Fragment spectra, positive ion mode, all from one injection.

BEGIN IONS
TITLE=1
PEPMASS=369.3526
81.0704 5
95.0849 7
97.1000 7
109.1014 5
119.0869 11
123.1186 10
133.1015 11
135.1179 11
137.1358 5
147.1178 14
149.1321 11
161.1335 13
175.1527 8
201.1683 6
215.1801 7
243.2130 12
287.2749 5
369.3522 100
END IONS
[M+H-H2O]+ of C27H46O; a weak lead is Cholesterol, CC(C)CCCC(C)C1CCC2C3CC=C4CC(O)CCC4(C)C3CCC12C or something close to it. Likely class: Steroids and steroid derivatives. Confidence 0.56. tR 786 s.
Possible structures (probability): Cholesterol, CC(C)CCCC(C)C1CCC2C3CC=C4CC(O)CCC4(C)C3CCC12C as [M+H-H2O]+ 0.16; CC(C)CCCC(C)C1CCC2C3C=CC4=CCCCC4(C)C3CCC12C as [M+H]+ 0.12; CC(C)CCCC(C)C1CCC2C3C(O)CC4=CCCCC4(C)C3CCC12C as [M+H-H2O]+ 0.11; CCCCCCC(C)C1CCC2C3CC=C4CC(O)CCC4(C)C3CCC12C as [M+H-H2O]+ 0.09; CCC(C)(C)CC(C)C1CCC2C3CC=C4CC(O)CCC4(C)C3CCC12C as [M+H-H2O]+ 0.06; other 0.46
Annotated peaks: m/z 81.0704 C6H9+; m/z 95.0849 C7H11+; m/z 109.1014 C8H13+; m/z 133.1015 C10H13+; m/z 135.1179 C10H15+; m/z 147.1178 C11H15+; m/z 149.1321 C11H17+; m/z 161.1335 C12H17+; m/z 215.1801 C16H23+; m/z 287.2749 C21H35+ (loss of C6H10); m/z 369.3522 C27H45+ (precursor)

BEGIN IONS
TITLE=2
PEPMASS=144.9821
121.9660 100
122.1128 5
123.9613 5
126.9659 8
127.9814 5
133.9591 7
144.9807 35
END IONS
Likely inorganic or metal-containing ion. Confidence 0.65. tR 786 s.

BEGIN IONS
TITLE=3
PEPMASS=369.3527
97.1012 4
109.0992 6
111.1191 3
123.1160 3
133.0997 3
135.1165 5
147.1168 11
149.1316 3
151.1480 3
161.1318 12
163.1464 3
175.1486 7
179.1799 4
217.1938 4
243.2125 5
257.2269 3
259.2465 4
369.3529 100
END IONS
Composition C27H45+; not identified further. tR 787 s.

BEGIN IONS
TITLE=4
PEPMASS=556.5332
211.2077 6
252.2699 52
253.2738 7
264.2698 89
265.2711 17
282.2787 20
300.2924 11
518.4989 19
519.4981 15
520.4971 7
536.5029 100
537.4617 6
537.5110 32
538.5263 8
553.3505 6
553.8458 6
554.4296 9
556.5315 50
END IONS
Ion formula probably C34H70NO4+. A better scan would help confirm this. Confidence 0.82. tR 788 s.
Annotated peaks: m/z 252.2699 C17H34N+; m/z 264.2698 C18H34N+; m/z 282.2787 C18H36NO+; m/z 556.5315 C34H70NO4+ (precursor)

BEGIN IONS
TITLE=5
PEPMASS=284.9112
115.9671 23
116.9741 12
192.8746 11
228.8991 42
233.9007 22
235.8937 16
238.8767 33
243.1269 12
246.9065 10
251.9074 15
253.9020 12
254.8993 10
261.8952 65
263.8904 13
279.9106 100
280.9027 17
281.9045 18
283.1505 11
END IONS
Likely inorganic or metal-containing ion. Confidence 0.65. tR 795 s.

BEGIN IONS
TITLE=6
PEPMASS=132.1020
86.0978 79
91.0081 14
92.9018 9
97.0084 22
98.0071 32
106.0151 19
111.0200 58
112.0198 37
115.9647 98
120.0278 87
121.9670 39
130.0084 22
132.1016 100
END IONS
Composition C6H14NO2+; not identified further. Much of the strong signal is not assigned to this ion. tR 797 s.

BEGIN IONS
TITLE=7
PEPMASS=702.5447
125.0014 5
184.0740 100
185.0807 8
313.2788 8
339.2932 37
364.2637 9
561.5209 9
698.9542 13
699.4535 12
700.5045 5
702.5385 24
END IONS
Ion formula probably C39H77NO7P+. A better scan would help confirm this. Confidence 0.88. tR 798 s.
Annotated peaks: m/z 184.0740 C5H15NO4P+; m/z 185.0807 C9H13O4+; m/z 339.2932 C24H37N+•; m/z 702.5385 C39H77NO7P+ (precursor)

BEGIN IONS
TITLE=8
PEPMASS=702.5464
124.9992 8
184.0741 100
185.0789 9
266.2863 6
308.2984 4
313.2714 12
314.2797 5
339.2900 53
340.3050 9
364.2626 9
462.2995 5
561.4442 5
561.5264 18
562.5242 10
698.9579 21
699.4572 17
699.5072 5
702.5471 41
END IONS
Ion formula probably C39H77NO7P+. A better scan would help confirm this. Confidence 0.85. tR 799 s.
Annotated peaks: m/z 124.9992 C2H6O4P+; m/z 184.0741 C5H15NO4P+; m/z 266.2863 C18H36N+; m/z 339.2900 C21H39O3+; m/z 462.2995 C23H45NO6P+; m/z 561.5264 C37H69O3+; m/z 702.5471 C39H77NO7P+ (precursor)

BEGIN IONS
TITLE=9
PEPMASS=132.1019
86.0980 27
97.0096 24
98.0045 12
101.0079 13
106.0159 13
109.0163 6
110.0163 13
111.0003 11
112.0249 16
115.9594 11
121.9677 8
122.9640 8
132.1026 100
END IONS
Composition C6H14NO2+; not identified further. tR 801 s.

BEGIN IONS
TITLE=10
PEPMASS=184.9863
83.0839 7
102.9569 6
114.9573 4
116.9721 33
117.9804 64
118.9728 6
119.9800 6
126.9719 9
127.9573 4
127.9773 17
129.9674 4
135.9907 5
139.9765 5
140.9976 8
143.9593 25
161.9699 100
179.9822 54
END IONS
Likely inorganic or metal-containing ion. Confidence 0.80. tR 802 s.

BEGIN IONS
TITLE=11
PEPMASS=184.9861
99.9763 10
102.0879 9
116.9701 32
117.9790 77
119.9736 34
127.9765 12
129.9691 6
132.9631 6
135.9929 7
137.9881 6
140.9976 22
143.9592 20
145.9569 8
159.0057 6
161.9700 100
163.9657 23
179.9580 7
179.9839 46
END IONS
Likely inorganic or metal-containing ion. Confidence 0.80. tR 803 s.

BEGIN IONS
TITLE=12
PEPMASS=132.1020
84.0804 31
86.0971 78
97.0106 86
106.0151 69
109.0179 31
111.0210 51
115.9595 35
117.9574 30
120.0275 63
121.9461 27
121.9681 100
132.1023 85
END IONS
C6H14NO2+; most likely C6H13NO2 as [M+H]+. No structure assigned. Much of the strong signal is not assigned to this ion. tR 807 s.

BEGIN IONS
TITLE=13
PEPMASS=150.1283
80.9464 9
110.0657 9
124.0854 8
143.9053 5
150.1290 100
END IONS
Ion formula probably C10H16N+. A better scan would help confirm this. tR 811 s.

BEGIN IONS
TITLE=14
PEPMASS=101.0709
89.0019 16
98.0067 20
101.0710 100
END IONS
Ion formula probably C4H9N2O+. A better scan would help confirm this. tR 812 s.

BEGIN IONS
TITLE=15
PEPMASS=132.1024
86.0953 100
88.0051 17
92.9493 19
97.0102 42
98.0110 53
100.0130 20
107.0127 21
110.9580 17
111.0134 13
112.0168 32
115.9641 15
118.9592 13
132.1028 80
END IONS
Composition C6H14NO2+; not identified further. Much of the strong signal is not assigned to this ion. tR 812 s.

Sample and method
Source: Mus musculus
Instrument: Bruker impact HD (Q-TOF)
Preparation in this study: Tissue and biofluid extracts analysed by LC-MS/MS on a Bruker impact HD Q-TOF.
Time: embryonic day 17.5
Treatment: poly(I:C) (maternal immune stimulation)
Material: fetal intestine
Study: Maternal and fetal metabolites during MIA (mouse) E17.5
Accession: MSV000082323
